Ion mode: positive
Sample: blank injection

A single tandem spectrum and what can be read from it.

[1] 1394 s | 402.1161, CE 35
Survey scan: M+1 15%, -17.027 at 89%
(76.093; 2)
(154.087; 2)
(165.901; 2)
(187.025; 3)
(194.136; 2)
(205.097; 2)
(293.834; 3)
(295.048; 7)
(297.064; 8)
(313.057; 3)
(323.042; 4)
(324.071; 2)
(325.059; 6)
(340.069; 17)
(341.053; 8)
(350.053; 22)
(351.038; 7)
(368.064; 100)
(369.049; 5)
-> Tentative formulas, best first: C15H20N3O10+, score 0.18. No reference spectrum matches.
